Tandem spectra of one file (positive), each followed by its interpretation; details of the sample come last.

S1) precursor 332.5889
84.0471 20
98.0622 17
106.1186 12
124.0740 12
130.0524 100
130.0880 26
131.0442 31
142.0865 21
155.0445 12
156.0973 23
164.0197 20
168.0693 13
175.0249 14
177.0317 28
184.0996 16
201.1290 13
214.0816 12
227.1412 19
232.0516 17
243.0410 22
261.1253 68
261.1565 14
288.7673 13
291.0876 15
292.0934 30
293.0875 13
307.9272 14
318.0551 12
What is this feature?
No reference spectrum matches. No confident formula. Retention time: 175 s.

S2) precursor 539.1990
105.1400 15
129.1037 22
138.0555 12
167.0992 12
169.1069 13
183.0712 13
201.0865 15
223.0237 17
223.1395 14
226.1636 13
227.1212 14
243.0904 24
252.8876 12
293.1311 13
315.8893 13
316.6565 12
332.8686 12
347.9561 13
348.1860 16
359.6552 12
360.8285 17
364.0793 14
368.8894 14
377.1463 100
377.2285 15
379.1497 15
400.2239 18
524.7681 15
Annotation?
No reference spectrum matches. No confident formula. Neutral losses: C6H10O5 to 377.1463. Low-mass fragments fit 138.0555 C7H8NO2+. Retention time: 199 s.

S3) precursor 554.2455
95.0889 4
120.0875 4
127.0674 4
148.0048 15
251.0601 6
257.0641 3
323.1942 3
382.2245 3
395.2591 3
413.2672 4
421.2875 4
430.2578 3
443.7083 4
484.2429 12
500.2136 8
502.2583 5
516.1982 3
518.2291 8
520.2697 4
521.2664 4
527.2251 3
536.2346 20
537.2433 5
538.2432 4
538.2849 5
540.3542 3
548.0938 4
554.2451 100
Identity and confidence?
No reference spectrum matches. No confident formula. Neutral losses: H2O to 536.2346, 3 H2O to 500.2136. Retention time: 288 s.

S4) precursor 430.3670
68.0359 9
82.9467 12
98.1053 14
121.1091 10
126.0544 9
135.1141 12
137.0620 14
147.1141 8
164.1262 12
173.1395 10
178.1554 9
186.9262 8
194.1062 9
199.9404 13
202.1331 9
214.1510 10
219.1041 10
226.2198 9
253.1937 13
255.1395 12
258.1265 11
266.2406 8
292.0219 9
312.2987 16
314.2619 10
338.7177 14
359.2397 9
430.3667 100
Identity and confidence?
Best ion formula, uncertain: C28H48NO2+. This scan alone may not settle the call. Some main peaks are unassigned, so the spectrum may be mixed. Retention time: 291 s.

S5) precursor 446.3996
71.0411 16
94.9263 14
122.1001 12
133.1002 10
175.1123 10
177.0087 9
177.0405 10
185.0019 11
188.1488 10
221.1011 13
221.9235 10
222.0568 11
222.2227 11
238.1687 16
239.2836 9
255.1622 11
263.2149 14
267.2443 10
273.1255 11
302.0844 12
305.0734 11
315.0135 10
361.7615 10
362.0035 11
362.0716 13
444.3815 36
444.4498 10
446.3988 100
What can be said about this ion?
Best ion formula, uncertain: C29H52NO2+. Some main peaks are unassigned, so the spectrum may be mixed. Retention time: 310 s.

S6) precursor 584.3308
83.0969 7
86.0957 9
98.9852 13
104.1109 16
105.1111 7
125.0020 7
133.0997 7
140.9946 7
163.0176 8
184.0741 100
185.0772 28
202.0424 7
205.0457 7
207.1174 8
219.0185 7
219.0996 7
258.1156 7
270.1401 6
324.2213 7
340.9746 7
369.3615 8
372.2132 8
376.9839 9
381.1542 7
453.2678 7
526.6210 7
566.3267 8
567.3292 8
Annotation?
Best ion formula, uncertain: C30H51NO8P+. This scan alone may not settle the call. Retention time: 336 s.
Assigned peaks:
- 566.3267 = C30H49NO7P+ (H2O lost)
- 372.2132 = C15H35NO7P+
- 207.1174 = C16H15+
- 184.0741 = C5H15NO4P+
- 140.9946 = C2H6O5P+
- 86.0957 = C5H12N+

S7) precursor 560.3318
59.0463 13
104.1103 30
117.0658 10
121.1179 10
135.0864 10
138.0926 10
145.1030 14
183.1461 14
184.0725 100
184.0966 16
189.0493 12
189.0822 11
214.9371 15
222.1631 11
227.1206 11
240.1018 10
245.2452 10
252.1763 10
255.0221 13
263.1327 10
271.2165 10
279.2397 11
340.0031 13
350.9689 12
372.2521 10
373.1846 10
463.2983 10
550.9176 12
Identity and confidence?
Best ion formula, uncertain: C28H51NO8P+. Class: Glycerophospholipids. Retention time: 345 s.
Assigned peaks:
- 463.2983 = C27H44O4P+ (CH7NO4 lost)
- 372.2521 = C16H39NO6P+ (C12H12O2 lost)
- 255.0221 = C14H8O3P+
- 240.1018 = C15H14NO2+
- 184.0966 = C9H14NO3+
- 184.0725 = C5H15NO4P+

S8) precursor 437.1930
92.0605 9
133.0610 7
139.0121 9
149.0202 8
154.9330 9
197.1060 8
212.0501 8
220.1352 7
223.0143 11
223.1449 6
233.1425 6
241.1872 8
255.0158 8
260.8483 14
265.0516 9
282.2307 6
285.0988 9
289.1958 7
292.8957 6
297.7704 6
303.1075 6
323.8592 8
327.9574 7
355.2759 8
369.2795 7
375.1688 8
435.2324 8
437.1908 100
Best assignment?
Best ion formula, uncertain: C24H30NaO6+. This scan alone may not settle the call. Retention time: 369 s.

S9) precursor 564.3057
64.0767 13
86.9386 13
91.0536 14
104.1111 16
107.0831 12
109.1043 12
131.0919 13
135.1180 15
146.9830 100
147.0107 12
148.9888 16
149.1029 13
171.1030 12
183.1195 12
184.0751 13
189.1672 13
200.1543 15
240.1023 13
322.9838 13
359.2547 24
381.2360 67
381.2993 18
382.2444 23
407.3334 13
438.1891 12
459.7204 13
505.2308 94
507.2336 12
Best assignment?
Best ion formula, uncertain: C28H48NNaO7P+. Class: Glycerophospholipids. Retention time: 375 s.
Assigned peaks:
- 505.2308 = C25H39NaO7P+ (C3H9N lost)
- 359.2547 = C21H36NaO3+
- 240.1023 = C15H14NO2+
- 184.0751 = C12H10NO+
- 91.0536 = C7H7+

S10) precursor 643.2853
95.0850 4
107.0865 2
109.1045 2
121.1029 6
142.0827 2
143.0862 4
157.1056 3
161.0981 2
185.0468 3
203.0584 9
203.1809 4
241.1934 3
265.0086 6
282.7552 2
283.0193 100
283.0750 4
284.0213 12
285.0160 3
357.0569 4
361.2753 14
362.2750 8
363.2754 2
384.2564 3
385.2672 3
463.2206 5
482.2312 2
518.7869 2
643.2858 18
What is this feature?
Likely the lipid LPI 20:4 (C29H49O12P, [M+Na]+). Retention time: 382 s.
Assigned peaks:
- 643.2858 = precursor
- 463.2206 = C23H37NaO6P+ (C6H12O6 lost)
- 361.2753 = C23H37O3+
- 283.0193 = C6H13NaO9P+
- 265.0086 = C6H11NaO8P+
- 143.0862 = C11H11+

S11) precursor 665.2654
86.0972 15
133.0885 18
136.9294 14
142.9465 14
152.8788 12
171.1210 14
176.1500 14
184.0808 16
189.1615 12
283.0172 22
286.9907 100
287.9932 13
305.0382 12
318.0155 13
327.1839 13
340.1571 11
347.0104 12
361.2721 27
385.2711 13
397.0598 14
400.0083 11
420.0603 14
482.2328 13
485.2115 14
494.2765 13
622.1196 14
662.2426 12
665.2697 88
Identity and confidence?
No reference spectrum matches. No confident formula. Low-mass fragments fit 86.0972 C5H12N+. Retention time: 382 s.

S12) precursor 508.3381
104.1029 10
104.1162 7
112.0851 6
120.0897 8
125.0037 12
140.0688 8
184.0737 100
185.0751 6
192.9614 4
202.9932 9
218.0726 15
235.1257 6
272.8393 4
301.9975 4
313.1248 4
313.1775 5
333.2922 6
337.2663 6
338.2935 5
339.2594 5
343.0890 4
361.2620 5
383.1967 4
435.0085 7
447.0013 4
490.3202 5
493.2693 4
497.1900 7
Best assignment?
Likely the lipid LPC 17:1 (C25H50NO7P, [M+H]+). Retention time: 396 s.
Assigned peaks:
- 313.1775 = C13H30O6P+ (C12H21NO lost)
- 184.0737 = C5H15NO4P+

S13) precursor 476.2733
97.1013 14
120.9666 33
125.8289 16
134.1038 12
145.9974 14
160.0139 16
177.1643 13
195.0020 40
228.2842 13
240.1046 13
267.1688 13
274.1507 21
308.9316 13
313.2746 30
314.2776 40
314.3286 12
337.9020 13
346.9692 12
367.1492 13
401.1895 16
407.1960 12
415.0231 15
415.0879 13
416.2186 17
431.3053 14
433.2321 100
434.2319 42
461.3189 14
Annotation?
Tentatively the lipid LPE 16:0 (C21H44NO7P, [M+Na]+). Retention time: 406 s.

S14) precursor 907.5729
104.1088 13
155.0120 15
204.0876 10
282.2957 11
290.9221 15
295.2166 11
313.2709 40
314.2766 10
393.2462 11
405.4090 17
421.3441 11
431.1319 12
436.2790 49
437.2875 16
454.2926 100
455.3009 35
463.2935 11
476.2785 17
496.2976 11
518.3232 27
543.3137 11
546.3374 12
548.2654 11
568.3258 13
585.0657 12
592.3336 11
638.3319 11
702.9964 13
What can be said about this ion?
Best ion formula, uncertain: C42H89N2O14P2+. This scan alone may not settle the call. Retention time: 407 s.
Assigned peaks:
- 568.3258 = C26H51NO10P+
- 546.3374 = C24H53NO10P+
- 405.4090 = C28H53O+
- 295.2166 = C20H27N2+
- 204.0876 = C8H14NO5+

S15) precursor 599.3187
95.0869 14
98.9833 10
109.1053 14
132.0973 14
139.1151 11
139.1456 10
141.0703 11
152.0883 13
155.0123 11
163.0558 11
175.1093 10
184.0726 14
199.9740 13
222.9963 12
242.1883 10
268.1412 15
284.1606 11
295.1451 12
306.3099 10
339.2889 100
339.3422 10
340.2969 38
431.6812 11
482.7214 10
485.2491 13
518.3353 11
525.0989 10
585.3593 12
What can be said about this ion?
Tentatively the lipid LPI 18:1 (C27H51O12P, [M+H]+). Retention time: 411 s.

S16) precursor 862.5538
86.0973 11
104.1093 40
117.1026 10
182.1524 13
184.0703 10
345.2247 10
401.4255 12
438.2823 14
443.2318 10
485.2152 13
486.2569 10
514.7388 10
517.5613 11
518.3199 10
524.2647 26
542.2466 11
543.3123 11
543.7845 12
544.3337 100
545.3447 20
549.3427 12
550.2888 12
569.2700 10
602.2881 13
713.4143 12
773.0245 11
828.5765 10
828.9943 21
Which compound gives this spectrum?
Best ion formula, uncertain: C46H82NNaO10P+. This ion alone may not settle the call. Retention time: 416 s.
Assigned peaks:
- 569.2700 = C26H45NNaO9P+•
- 550.2888 = C27H46NNaO7P+
- 542.2466 = C24H42NNaO9P+
- 524.2647 = C23H43NO10P+
- 518.3199 = C24H50NNaO7P+
- 486.2569 = C22H42NNaO7P+
- 345.2247 = C16H34NaO6+
- 182.1524 = C9H21NNaO+
- 86.0973 = C5H12N+

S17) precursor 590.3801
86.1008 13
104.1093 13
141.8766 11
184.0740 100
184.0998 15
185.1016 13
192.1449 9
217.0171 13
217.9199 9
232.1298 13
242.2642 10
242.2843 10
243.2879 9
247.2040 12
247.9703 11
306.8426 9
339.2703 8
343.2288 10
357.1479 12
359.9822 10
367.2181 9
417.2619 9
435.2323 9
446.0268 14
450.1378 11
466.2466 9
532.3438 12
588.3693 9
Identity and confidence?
Tentatively the lipid PC 22:2 (C30H56NO8P, [M+H]+). Retention time: 429 s.

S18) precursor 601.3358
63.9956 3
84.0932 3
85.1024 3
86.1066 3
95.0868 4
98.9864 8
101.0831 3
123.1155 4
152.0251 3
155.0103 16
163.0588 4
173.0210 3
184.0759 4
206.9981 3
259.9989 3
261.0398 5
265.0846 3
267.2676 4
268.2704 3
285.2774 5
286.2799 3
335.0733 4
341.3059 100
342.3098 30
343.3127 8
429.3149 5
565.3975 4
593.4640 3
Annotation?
Likely the lipid LPI 18:0 (C27H53O12P, [M+H]+). Retention time: 437 s.
Assigned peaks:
- 429.3149 = C24H46O4P+ (C3H8O8 lost)
- 341.3059 = C21H41O3+
- 285.2774 = C18H37O2+
- 267.2676 = C18H35O+
- 261.0398 = C13H9O6+
- 155.0103 = C3H8O5P+

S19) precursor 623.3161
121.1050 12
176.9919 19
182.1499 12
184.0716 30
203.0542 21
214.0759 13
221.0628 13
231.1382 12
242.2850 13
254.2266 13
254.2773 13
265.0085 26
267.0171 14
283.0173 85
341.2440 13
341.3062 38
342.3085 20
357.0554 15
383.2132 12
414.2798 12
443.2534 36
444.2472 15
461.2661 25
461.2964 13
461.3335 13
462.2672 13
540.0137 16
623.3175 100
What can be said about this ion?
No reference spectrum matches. No confident formula. Neutral losses: C6H10O5 to 461.2661, C6H12O6 to 443.2534. Retention time: 437 s.

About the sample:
Organism or sample type: Mus musculus
Instrument: maXis
Extract: ethanol-water (9:1)
Sex: female
Health: healthy
Method: extraction ethanol-water (9:1); C18 positive ESI
Genotype: specific pathogen free
Project: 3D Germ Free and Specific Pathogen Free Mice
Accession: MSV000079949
